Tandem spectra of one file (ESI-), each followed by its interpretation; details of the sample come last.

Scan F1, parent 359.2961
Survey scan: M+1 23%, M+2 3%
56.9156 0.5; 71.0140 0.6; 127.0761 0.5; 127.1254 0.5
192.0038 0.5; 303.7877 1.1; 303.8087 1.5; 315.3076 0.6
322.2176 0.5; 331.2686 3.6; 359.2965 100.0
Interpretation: Neutral losses: CO2 to 315.3076. Elutes at 11.0 min. Energy setting: 40.

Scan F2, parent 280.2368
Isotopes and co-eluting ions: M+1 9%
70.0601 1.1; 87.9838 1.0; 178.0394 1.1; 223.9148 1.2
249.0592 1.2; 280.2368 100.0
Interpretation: Ion formula C18H31O2-; adduct and structure open. What was isolated is the M+1 isotope of that ion. Elutes at 10.9 min. Energy setting: 40.

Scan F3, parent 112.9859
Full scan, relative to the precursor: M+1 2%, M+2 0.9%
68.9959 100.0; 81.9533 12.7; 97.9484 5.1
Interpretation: [M-H]- of C2HF3O2; a weak lead is Trifluoroacetic acid, O=C(O)C(F)(F)F or something close to it. Class: Carboxylic acids and derivatives. Elutes at 10.8 min. Energy setting: 40.
Ranked candidates for C2HF3O2 [M-H]-: Trifluoroacetic acid, O=C(O)C(F)(F)F: 49%; not listed: 51%
Peaks: m/z 68.9959 CF3- (loss of CO2)

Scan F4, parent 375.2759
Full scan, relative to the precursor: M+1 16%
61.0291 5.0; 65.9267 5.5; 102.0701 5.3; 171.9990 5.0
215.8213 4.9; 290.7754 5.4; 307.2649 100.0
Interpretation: Tentative composition C20H39O6-. Elutes at 10.5 min. Energy setting: 40.

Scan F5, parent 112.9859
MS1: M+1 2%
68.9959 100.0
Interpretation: Tentatively Trifluoroacetic acid, O=C(O)C(F)(F)F (C2HF3O2, [M-H]-). Class: Carboxylic acids and derivatives. Elutes at 10.7 min. Energy setting: 40.
Ranked candidates for C2HF3O2 [M-H]-: Trifluoroacetic acid, O=C(O)C(F)(F)F: 56%; 2,2-difluoro-2-hydroxyacetyl fluoride, O=C(F)C(O)(F)F: 8%; 3,3,4-trifluorodioxetane, FC1OOC1(F)F: 4%; not listed: 32%
Peaks: m/z 68.9959 CF3- (loss of CO2)

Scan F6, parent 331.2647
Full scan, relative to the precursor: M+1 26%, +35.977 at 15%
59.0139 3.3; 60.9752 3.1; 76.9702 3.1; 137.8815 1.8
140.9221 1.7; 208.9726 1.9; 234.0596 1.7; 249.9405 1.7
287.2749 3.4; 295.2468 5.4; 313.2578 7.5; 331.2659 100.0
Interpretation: Tentative composition C22H35O2-. Elutes at 10.7 min. Energy setting: 40.

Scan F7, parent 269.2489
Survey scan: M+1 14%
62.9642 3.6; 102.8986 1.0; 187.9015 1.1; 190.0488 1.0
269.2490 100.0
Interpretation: Tentative composition C17H33O2-. May be an in-source fragment. Elutes at 10.6 min. Energy setting: 40.

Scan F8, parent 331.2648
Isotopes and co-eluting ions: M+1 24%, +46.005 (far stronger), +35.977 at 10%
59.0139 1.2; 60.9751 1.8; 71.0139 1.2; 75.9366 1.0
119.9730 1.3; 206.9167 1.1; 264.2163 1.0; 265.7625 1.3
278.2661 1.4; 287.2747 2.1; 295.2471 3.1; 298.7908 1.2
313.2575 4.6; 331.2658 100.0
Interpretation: Tentative composition C22H35O2-. Elutes at 10.6 min. Energy setting: 40.

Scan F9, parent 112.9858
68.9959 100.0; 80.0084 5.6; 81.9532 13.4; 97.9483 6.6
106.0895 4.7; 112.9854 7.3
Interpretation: [M-H]- of C2HF3O2, probably Trifluoroacetic acid, O=C(O)C(F)(F)F. Class: Carboxylic acids and derivatives. This scan alone may not settle the call. Elutes at 11.0 min. Energy setting: 40.
Ranked candidates for C2HF3O2 [M-H]-: Trifluoroacetic acid, O=C(O)C(F)(F)F: 78%; not listed: 22%
Peaks: m/z 68.9959 CF3- (loss of CO2); m/z 112.9854 C2F3O2- precursor

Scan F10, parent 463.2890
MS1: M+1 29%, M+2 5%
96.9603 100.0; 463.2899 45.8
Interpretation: Tentative composition C27H43O4S-. Class: Steroids and steroid derivatives. Elutes at 11.0 min. Energy setting: 40.
Ranked candidates for C27H44O4S [M-H]-: cholesta-5,7-dien-3beta-ol 3-sulfate, CC(C)CCCC(C)C1CCC2C3=CC=C4CC(OS(=O)(=O)O)CCC4(C)C3CCC21C: 18%; Vitamin D3 sulfoconjugate, C=C1CCC(OS(=O)(=O)O)CC1=CC=C1CCCC2(C)C1CCC2C(C)CCCC(C)C: 9%; not listed: 73%
Peaks: m/z 96.9603 HO4S-; m/z 463.2899 C27H43O4S- precursor

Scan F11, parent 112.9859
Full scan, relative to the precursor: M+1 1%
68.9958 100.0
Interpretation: Tentatively Trifluoroacetic acid, O=C(O)C(F)(F)F (C2HF3O2, [M-H]-). This scan alone may not settle the call. Elutes at 10.6 min. Energy setting: 40.
Ranked candidates for C2HF3O2 [M-H]-: Trifluoroacetic acid, O=C(O)C(F)(F)F: 51%; 2,2-difluoro-2-hydroxyacetyl fluoride, O=C(F)C(O)(F)F: 7%; 3,3,4-trifluorodioxetane, FC1OOC1(F)F: 3%; not listed: 39%
Peaks: m/z 68.9958 CF3- (loss of CO2)

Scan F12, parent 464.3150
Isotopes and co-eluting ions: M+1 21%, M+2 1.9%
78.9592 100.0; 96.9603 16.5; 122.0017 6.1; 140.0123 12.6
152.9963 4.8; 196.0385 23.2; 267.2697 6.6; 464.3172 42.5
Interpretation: Ion C23H47NO6P-, likely [M-H]- of C23H48NO6P; structure open. Class: Glycerophospholipids. Elutes at 10.8 min. Energy setting: 40.
Peaks: m/z 78.9592 O3P-; m/z 122.0017 C2H5NO3P-; m/z 140.0123 C2H7NO4P-; m/z 152.9963 C3H6O5P-; m/z 196.0385 C5H11NO5P-; m/z 267.2697 C18H35O-; m/z 464.3172 C23H47NO6P- precursor

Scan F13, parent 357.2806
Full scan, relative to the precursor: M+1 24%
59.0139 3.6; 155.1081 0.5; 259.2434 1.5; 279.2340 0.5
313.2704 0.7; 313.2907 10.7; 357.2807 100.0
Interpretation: A weak lead: FA 24:5, C24H38O2, [M-H]-. Elutes at 10.6 min. Energy setting: 40.
Peaks: m/z 59.0139 C2H3O2-; m/z 155.1081 C9H15O2-; m/z 259.2434 C19H31- (loss of C5H6O2); m/z 279.2340 C18H31O2- (loss of C6H6); m/z 313.2907 C23H37- (loss of CO2); m/z 357.2807 C24H37O2- precursor

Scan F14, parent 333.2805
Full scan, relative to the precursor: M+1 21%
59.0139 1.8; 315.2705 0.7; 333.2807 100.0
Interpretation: Ion C22H37O2-, likely [M-H]- of C22H38O2; structure open. This scan alone may not settle the call. Elutes at 10.8 min. Energy setting: 40.
Peaks: m/z 59.0139 C2H3O2-; m/z 315.2705 C22H35O- (loss of H2O); m/z 333.2807 C22H37O2- precursor

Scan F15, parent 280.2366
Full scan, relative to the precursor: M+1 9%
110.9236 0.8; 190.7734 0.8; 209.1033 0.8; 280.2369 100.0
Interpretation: Tentative composition C18H31O2-. What was isolated is the M+1 isotope of that ion. Elutes at 10.8 min. Energy setting: 40.

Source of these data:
Sample origin: Homo sapiens
Mass spectrometer: Thermo Q Exactive HF-X Orbitrap
Method: reversed phase C18, negative mode
Treatment: beta-glucan plus physiologic carbon sources
Material: monocytes (cultured cells)
Sample metadata: sample source: Cultured cells; chromatography: Reversed phase; ACQUITY UPLC BEH C18 (100 x 2.1mm,1.7um)
Study: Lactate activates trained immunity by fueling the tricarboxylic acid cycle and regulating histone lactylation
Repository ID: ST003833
